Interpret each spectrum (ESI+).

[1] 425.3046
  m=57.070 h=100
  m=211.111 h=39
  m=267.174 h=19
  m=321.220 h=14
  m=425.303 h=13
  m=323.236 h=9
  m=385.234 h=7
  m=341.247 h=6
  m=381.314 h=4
Tentative composition C28H41O3+. Retention time: 172 s.
Peak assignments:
- 57.070 C4H9+
- 211.111 C15H15O+
- 267.174 C19H23O+
- 321.220 C23H29O+
- 323.236 C23H31O+
- 341.247 C23H33O2+ (C5H8O lost)
- 381.314 C27H41O+ (CO2 lost)
- 425.303 C28H41O3+ precursor

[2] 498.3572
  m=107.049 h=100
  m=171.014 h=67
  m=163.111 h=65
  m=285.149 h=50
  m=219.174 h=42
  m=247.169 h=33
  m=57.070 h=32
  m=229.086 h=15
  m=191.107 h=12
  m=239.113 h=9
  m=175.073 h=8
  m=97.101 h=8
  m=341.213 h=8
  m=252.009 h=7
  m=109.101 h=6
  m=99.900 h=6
Ion C31H48NO4+, likely [M+NH4]+ of C31H44O4; structure open. Retention time: 172 s.
Peak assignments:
- 57.070 C4H9+
- 97.101 C7H13+
- 107.049 C7H7O+
- 109.101 C8H13+
- 163.111 C11H15O+
- 191.107 C12H15O2+
- 219.174 C15H23O+
- 229.086 C14H13O3+
- 247.169 C16H23O2+
- 285.149 C18H21O3+

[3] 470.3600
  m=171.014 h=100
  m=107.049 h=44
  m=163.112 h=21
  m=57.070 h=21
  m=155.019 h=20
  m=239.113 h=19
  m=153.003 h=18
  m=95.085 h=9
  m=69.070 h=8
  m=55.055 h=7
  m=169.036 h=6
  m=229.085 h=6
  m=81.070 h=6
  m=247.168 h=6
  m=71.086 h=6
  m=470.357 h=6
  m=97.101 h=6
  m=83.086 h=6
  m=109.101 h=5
Low-mass fragments fit 163.112 C11H15O+, 109.101 C8H13+, 107.049 C7H7O+, 97.101 C7H13+, 95.085 C7H11+, 83.086 C6H11+, 81.070 C6H9+, 71.086 C5H11+, 69.070 C5H9+, 57.070 C4H9+, 55.055 C4H7+. Retention time: 172 s.

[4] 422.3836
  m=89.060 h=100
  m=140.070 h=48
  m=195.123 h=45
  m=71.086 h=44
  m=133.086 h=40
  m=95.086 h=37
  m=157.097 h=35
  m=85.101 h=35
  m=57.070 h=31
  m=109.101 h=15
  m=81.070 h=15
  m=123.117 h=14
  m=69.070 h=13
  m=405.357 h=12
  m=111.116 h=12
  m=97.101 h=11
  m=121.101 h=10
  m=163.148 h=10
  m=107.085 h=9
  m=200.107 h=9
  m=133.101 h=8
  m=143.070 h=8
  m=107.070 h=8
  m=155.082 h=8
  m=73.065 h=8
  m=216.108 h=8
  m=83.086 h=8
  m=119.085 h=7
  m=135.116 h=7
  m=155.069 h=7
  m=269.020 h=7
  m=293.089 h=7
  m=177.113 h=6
Ion C23H52NO5+, likely [M+NH4]+ of C23H48O5; structure open. Retention time: 174 s.
Ranked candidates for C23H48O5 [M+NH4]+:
- 2-[2-[2-(2-pentadecoxyethoxy)ethoxy]ethoxy]ethanol, CCCCCCCCCCCCCCCOCCOCCOCCOCCO (0.48)
- not listed (0.52)
Peak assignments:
- 57.070 C4H9+
- 69.070 C5H9+
- 71.086 C5H11+
- 73.065 C4H9O+
- 81.070 C6H9+
- 83.086 C6H11+
- 85.101 C6H13+
- 95.086 C7H11+
- 97.101 C7H13+
- 107.070 C4H11O3+
- 107.085 C8H11+
- 109.101 C8H13+
- 111.116 C8H15+
- 119.085 C9H11+
- 121.101 C9H13+
- 123.117 C9H15+
- 133.101 C10H13+
- 135.116 C10H15+
- 143.070 C7H11O3+
- 163.148 C12H19+
- 195.123 C8H19O5+
- 405.357 C23H49O5+ (NH3 lost)

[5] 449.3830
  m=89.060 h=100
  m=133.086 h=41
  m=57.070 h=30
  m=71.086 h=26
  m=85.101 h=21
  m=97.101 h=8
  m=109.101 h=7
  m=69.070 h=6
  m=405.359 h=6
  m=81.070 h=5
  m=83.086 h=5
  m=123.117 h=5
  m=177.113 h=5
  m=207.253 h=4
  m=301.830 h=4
Tentatively CCCCCCCCCCCCCCCOCCOCCOCCOCCOCCO or a related isomer (C25H52O6, [M+H]+). Retention time: 174 s.
Ranked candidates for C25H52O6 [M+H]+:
- CCCCCCCCCCCCCCCOCCOCCOCCOCCOCCO (0.61)
- not listed (0.39)
Peak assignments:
- 57.070 C4H9+
- 69.070 C5H9+
- 71.086 C5H11+
- 81.070 C6H9+
- 83.086 C6H11+
- 85.101 C6H13+
- 97.101 C7H13+
- 109.101 C8H13+
- 123.117 C9H15+

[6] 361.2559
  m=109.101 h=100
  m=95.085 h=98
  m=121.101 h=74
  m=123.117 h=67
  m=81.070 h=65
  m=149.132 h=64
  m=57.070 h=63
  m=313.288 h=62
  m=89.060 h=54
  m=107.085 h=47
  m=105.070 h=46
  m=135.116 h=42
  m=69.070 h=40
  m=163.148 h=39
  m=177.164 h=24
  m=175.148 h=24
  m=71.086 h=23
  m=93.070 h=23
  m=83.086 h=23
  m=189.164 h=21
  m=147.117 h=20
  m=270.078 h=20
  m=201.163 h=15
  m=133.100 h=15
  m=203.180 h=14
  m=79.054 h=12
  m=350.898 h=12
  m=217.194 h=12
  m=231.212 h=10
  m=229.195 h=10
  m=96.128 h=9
Candidate ion formulas, none certain: C23H37OS+ (score 0.13, explains 95%). Low-mass fragments fit 163.148 C12H19+, 149.132 C11H17+, 147.117 C11H15+, 135.116 C10H15+, 123.117 C9H15+, 121.101 C9H13+, 109.101 C8H13+, 107.085 C8H11+, 105.070 C8H9+, 95.085 C7H11+, 93.070 C7H9+, 89.060 C4H9O2+, 83.086 C6H11+, 81.070 C6H9+, 79.054 C6H7+, 71.086 C5H11+, 69.070 C5H9+, 57.070 C4H9+. Often a marker: 89.060 (polyethylene glycol unit); isomers are possible. Retention time: 174 s.

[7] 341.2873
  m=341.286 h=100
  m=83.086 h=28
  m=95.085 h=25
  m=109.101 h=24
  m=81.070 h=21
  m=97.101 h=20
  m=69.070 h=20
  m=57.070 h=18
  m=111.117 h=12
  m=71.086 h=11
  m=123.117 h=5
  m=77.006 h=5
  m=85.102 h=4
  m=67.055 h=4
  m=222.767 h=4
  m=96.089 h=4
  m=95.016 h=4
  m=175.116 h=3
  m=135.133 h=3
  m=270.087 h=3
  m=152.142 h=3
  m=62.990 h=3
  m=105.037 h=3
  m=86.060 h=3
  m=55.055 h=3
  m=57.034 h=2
Candidate ion formulas, none certain: C21H41OS+ (score 0.33, explains 82%). Low-mass fragments fit 123.117 C9H15+, 111.117 C8H15+, 109.101 C8H13+, 97.101 C7H13+, 95.085 C7H11+, 86.060 C4H8NO+, 85.102 C6H13+, 83.086 C6H11+, 81.070 C6H9+, 71.086 C5H11+, 69.070 C5H9+, 67.055 C5H7+, 57.070 C4H9+, 55.055 C4H7+. Retention time: 176 s.

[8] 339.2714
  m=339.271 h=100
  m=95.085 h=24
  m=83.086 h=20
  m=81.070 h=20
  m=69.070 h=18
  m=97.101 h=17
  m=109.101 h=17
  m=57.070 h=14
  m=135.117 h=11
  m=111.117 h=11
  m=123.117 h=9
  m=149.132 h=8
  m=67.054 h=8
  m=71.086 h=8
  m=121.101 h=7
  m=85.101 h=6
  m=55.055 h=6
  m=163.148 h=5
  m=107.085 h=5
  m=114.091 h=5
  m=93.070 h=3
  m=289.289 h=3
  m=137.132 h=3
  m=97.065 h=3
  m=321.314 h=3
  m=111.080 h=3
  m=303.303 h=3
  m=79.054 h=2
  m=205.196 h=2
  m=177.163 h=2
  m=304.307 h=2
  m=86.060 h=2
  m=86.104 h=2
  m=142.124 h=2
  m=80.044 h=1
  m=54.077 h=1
Low-mass fragments fit 163.148 C12H19+, 149.132 C11H17+, 137.132 C10H17+, 135.117 C10H15+, 123.117 C9H15+, 121.101 C9H13+, 114.091 C6H12NO+, 111.117 C8H15+, 111.080 C7H11O+, 109.101 C8H13+, 107.085 C8H11+, 97.101 C7H13+, 97.065 C6H9O+, 95.085 C7H11+, 93.070 C7H9+, 86.060 C4H8NO+, 85.101 C6H13+, 83.086 C6H11+, 81.070 C6H9+, 79.054 C6H7+, 71.086 C5H11+, 69.070 C5H9+, 67.054 C5H7+, 57.070 C4H9+, 55.055 C4H7+. Retention time: 176 s.

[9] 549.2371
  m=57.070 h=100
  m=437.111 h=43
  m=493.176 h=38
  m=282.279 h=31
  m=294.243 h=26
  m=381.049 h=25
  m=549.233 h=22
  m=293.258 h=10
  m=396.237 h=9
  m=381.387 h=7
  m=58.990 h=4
Neutral losses: C4H8 to 493.176. Low-mass fragments fit 57.070 C4H9+. Retention time: 176 s.

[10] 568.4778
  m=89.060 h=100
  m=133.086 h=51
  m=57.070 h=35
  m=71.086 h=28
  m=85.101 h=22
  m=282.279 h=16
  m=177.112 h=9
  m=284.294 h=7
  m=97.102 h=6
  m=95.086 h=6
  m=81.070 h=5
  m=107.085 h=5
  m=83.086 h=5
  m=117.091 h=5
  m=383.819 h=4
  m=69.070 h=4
Tentatively CCCCCCCCCCCCCCCCOCCOCCOCCOCCOCCOCCOCCO or a related isomer (C30H62O8, [M+NH4]+). Retention time: 177 s.
Ranked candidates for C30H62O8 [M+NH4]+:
- CCCCCCCCCCCCCCCCOCCOCCOCCOCCOCCOCCOCCO (0.65)
- not listed (0.35)
Peak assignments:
- 57.070 C4H9+
- 69.070 C5H9+
- 71.086 C5H11+
- 81.070 C6H9+
- 83.086 C6H11+
- 85.101 C6H13+
- 95.086 C7H11+
- 97.102 C7H13+
- 107.085 C8H11+
- 117.091 C6H13O2+
- 282.279 C18H36NO+
- 284.294 C18H38NO+

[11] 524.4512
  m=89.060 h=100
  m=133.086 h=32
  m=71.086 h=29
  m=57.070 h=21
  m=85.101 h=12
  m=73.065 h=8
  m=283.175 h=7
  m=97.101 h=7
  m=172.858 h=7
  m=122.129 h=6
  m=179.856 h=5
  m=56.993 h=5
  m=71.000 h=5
Tentatively CCCCCCCCCCCCCCCCOCCOCCOCCOCCOCCOCCO or a related isomer (C28H58O7, [M+NH4]+). Likely class: Organooxygen compounds. Retention time: 178 s.
Ranked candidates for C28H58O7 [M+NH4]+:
- CCCCCCCCCCCCCCCCOCCOCCOCCOCCOCCOCCO (0.65)
- not listed (0.35)
Peak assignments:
- 57.070 C4H9+
- 71.086 C5H11+
- 73.065 C4H9O+
- 85.101 C6H13+
- 97.101 C7H13+
- 283.175 C12H27O7+

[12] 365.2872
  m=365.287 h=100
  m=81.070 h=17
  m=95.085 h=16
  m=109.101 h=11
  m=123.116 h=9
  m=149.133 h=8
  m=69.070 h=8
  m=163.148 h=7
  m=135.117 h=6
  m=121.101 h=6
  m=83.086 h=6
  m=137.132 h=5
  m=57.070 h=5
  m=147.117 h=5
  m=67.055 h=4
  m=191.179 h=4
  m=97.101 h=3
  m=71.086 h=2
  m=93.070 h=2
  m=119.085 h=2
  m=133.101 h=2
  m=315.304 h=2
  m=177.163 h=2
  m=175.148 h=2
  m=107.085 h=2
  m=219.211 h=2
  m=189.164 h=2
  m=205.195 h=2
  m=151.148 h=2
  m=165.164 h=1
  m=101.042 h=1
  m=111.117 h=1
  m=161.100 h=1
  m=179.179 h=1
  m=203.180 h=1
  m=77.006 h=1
Candidate ion formulas, none certain: C23H41OS+ (score 0.12, explains 100%). Low-mass fragments fit 165.164 C12H21+, 163.148 C12H19+, 151.148 C11H19+, 149.133 C11H17+, 147.117 C11H15+, 137.132 C10H17+, 135.117 C10H15+, 133.101 C10H13+, 123.116 C9H15+, 121.101 C9H13+, 119.085 C9H11+, 111.117 C8H15+, 109.101 C8H13+, 107.085 C8H11+, 97.101 C7H13+, 95.085 C7H11+, 93.070 C7H9+, 83.086 C6H11+, 81.070 C6H9+, 71.086 C5H11+, 69.070 C5H9+, 67.055 C5H7+, 57.070 C4H9+. Retention time: 178 s.

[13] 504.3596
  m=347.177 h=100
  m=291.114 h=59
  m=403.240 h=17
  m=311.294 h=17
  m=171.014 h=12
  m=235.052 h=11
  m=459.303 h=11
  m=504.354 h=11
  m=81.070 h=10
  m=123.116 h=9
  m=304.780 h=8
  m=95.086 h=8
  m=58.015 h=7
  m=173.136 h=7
[M+NH4]+ of C30H47O3P; best candidate, uncertain: bis(2,4-ditert-butylphenyl) ethyl phosphite, CCOP(Oc1ccc(C(C)(C)C)cc1C(C)(C)C)Oc1ccc(C(C)(C)C)cc1C(C)(C)C. Retention time: 179 s.
Ranked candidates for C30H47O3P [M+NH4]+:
- bis(2,4-ditert-butylphenyl) ethyl phosphite, CCOP(Oc1ccc(C(C)(C)C)cc1C(C)(C)C)Oc1ccc(C(C)(C)C)cc1C(C)(C)C (0.60)
- not listed (0.40)
Peak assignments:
- 81.070 C6H9+
- 95.086 C7H11+
- 123.116 C9H15+
- 235.052 C12H12O3P+
- 291.114 C16H20O3P+
- 347.177 C20H28O3P+
- 403.240 C24H36O3P+
- 459.303 C28H44O3P+ (C2H7N lost)
- 504.354 C30H51NO3P+ precursor

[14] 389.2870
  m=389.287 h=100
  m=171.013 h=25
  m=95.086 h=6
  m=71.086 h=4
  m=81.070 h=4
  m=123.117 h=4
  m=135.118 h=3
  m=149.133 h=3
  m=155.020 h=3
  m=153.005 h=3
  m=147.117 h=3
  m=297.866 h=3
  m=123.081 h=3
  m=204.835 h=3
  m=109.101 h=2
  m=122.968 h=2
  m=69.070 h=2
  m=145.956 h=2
Low-mass fragments fit 149.133 C11H17+, 147.117 C11H15+, 123.117 C9H15+, 123.081 C8H11O+, 109.101 C8H13+, 95.086 C7H11+, 81.070 C6H9+, 71.086 C5H11+, 69.070 C5H9+. Retention time: 181 s.

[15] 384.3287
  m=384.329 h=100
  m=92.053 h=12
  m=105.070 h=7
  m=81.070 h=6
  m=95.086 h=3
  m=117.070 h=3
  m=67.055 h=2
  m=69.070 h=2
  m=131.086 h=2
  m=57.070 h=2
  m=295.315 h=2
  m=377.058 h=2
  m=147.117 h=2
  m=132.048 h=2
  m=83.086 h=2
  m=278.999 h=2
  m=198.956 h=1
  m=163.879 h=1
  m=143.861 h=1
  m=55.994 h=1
Candidate ion formulas, none certain: C23H46NOS+ (score 0.56, explains 72%). Top candidate: [M+H]+ of C23H45NOS. If C23H46NOS+: peaks explained: 147.117 C11H15+, 132.048 C5H10NOS+, 131.086 C10H11+, 117.070 C9H9+, 105.070 C8H9+, 95.086 C7H11+, 92.053 C3H10NS+, 83.086 C6H11+, 81.070 C6H9+, 69.070 C5H9+, 67.055 C5H7+, 57.070 C4H9+. Retention time: 181 s.

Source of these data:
Acquired on: Q Exactive
This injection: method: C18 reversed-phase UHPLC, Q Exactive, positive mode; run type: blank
Project: SEED - Rat Cecum
Accession: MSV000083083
